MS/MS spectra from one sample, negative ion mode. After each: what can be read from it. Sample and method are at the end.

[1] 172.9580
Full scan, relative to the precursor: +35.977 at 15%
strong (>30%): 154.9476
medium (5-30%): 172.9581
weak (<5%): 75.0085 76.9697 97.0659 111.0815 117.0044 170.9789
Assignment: Likely inorganic or metal-containing ion. Retention time: 29.4 min.

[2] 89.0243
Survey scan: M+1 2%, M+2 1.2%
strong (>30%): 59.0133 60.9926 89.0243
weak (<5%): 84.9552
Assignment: Likely formula C3H6O3 ([M-H]-, ion C3H5O3-). Retention time: 29.5 min.
Candidates for C3H6O3 [M-H]-, with the chance of each: 2-methyloxirane-2,3-diol, CC1(O)OC1O: 12%; oxetane-2,2-diol, OC1(O)CCO1: 8%; Methoxyacetic acid, COCC(=O)O: 8%; Glyceraldehyde, O=CC(O)CO: 8%; other: 64%
Fragment ions: 89.0243: precursor; 60.9926: CHO3- (loss of C2H4); 59.0133: C2H3O2- (loss of CH2O)

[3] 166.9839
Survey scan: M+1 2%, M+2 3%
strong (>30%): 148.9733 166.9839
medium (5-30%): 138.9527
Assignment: Reads as iron adduct ion (FeC3H11O2S-). This scan alone may not settle the call. Retention time: 30.0 min.

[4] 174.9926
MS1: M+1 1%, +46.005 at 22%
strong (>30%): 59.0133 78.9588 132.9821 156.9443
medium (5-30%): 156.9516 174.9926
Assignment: Likely inorganic or metal-containing ion. Retention time: 30.1 min.

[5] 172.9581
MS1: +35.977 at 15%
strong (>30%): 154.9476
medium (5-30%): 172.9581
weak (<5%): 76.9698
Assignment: Likely inorganic or metal-containing ion. This scan alone may not settle the call. Retention time: 30.2 min.

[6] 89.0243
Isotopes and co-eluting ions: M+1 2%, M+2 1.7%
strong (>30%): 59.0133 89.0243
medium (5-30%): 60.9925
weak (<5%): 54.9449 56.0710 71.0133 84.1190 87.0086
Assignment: Likely formula C3H6O3 ([M-H]-, ion C3H5O3-). Retention time: 30.3 min.
Candidates for C3H6O3 [M-H]-, with the chance of each: 3-hydroxypropionic acid, O=C(O)CCO: 49%; Dihydroxyacetone, O=C(CO)CO: 14%; oxetane-2,2-diol, OC1(O)CCO1: 3%; other: 34%
Fragment ions: 89.0243: precursor; 60.9925: CHO3- (loss of C2H4); 59.0133: C2H3O2- (loss of CH2O)

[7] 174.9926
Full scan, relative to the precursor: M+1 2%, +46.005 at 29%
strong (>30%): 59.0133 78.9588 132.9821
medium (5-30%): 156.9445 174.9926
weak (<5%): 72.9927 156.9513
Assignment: Likely inorganic or metal-containing ion. Retention time: 30.5 min.

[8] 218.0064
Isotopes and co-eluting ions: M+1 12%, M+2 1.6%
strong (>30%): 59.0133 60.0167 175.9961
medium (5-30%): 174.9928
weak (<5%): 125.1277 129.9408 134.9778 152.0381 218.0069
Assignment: Precursor loses C2H2O to 175.9961. Low-mass fragments fit 59.0133 C2H3O2-. Retention time: 30.6 min.

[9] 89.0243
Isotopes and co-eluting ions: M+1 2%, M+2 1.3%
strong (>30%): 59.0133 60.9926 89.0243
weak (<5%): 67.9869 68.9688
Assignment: Tentative composition C3H5O3-. Retention time: 30.6 min.
Fragment ions: 89.0243: precursor; 60.9926: CHO3- (loss of C2H4); 59.0133: C2H3O2- (loss of CH2O)

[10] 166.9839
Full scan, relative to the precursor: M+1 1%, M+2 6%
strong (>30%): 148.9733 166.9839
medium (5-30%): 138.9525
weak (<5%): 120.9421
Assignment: Reads as iron adduct ion (FeC3H11O2S-). Retention time: 30.9 min.

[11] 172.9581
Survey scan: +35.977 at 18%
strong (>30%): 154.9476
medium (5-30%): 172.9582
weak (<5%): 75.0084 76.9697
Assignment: Likely inorganic or metal-containing ion. Retention time: 30.9 min.

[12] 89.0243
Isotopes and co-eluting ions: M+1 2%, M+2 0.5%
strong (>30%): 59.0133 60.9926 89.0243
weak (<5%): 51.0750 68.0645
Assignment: Tentative composition C3H5O3-. Retention time: 31.3 min.
Candidates for C3H6O3 [M-H]-, with the chance of each: Methoxyacetic acid, COCC(=O)O: 4%; oxetane-2,2-diol, OC1(O)CCO1: 4%; 2-methyloxirane-2,3-diol, CC1(O)OC1O: 3%; other: 89%
Fragment ions: 89.0243: precursor; 60.9926: CHO3- (loss of C2H4); 59.0133: C2H3O2- (loss of CH2O)

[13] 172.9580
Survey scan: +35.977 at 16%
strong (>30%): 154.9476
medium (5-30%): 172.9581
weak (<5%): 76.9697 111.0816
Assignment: Likely inorganic or metal-containing ion. Retention time: 31.4 min.

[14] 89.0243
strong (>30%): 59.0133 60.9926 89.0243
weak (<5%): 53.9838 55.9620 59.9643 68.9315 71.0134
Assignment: Likely formula C3H6O3 ([M-H]-, ion C3H5O3-). The spectrum may be mixed. Retention time: 31.7 min.
Candidates for C3H6O3 [M-H]-, with the chance of each: 3-hydroxypropionic acid, O=C(O)CCO: 49%; Dihydroxyacetone, O=C(CO)CO: 14%; oxetane-2,2-diol, OC1(O)CCO1: 3%; other: 34%
Fragment ions: 89.0243: precursor; 71.0134: C3H3O2- (loss of H2O); 60.9926: CHO3- (loss of C2H4); 59.0133: C2H3O2- (loss of CH2O)

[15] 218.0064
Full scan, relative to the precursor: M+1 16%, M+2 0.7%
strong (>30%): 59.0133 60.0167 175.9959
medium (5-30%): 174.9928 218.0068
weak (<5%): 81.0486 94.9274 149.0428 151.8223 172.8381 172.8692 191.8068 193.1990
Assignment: Precursor loses C2H2O to 175.9959. Low-mass fragments fit 59.0133 C2H3O2-. Retention time: 31.7 min.

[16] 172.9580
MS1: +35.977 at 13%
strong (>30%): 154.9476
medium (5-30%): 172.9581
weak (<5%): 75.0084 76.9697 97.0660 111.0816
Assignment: Likely inorganic or metal-containing ion. Retention time: 31.8 min.

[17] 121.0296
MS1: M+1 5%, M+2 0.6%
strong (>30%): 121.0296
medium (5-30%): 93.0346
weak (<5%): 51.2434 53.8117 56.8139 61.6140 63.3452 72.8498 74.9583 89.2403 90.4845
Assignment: Ion formula C7H5O2-; adduct and structure open. This scan alone may not settle the call. Retention time: 31.9 min.

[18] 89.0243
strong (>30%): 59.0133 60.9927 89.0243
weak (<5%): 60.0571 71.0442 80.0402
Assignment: Tentative composition C3H5O3-. The spectrum may be mixed. Retention time: 32.0 min.
Fragment ions: 89.0243: precursor; 60.9927: CHO3- (loss of C2H4); 59.0133: C2H3O2- (loss of CH2O)

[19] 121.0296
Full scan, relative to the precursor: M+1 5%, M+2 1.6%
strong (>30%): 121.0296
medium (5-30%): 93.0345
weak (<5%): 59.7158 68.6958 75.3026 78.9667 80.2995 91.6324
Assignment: Likely formula C7H6O2 ([M-H]-, ion C7H5O2-). Retention time: 32.0 min.

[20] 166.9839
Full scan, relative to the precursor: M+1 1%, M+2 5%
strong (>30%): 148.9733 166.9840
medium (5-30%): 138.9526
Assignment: Reads as iron adduct ion (FeC3H11O2S-). This scan alone may not settle the call. Retention time: 32.1 min.

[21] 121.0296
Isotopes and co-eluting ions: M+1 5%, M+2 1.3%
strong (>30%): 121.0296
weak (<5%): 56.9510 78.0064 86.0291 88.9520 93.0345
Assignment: Likely formula C7H6O2 ([M-H]-, ion C7H5O2-). Retention time: 32.3 min.

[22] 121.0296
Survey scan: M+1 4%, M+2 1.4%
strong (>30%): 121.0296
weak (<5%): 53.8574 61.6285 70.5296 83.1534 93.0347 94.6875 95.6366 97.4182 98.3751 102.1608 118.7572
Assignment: Ion formula C7H5O2-; adduct and structure open. This scan alone may not settle the call. Retention time: 32.4 min.

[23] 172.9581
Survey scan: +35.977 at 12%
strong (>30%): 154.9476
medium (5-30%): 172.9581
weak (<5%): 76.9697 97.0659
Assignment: Likely inorganic or metal-containing ion. Retention time: 32.4 min.

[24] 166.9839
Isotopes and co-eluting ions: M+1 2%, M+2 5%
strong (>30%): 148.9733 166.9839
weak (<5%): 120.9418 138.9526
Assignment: Reads as iron adduct ion (FeC3H11O2S-). Retention time: 32.5 min.

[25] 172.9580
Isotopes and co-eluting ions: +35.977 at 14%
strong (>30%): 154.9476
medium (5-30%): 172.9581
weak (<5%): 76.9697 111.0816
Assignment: Likely inorganic or metal-containing ion. Retention time: 32.8 min.

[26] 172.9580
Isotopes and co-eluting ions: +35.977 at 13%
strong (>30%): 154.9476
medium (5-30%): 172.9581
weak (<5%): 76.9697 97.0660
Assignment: Likely inorganic or metal-containing ion. Retention time: 33.2 min.

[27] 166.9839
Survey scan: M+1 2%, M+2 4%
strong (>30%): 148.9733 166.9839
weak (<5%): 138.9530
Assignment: Reads as iron adduct ion (FeC3H11O2S-). This scan alone may not settle the call. Retention time: 33.2 min.

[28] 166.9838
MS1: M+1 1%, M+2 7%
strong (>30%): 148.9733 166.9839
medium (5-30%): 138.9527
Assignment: Reads as iron adduct ion (FeC3H11O2S-). Retention time: 33.6 min.

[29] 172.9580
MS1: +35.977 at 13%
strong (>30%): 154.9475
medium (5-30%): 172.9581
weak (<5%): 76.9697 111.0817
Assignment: Likely inorganic or metal-containing ion. Retention time: 33.8 min.

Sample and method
Organism or sample type: Mus musculus
MS platform: Thermo Exactive Plus Orbitrap
Study design: Mouse bone marrow-derived macrophages were stimulated with LPS, cystine starvation, or both to study a lytic cell death driven by innate immune signaling and metabolic disruption. Polar metabolites were profiled by untargeted HILIC LC-MS in positive and negative modes.
Time: 9 h
Method: HILIC, negative mode
Material: bone marrow-derived macrophages
Genotype: wild type
Treatment: medium control (no LPS, complete medium)
Study: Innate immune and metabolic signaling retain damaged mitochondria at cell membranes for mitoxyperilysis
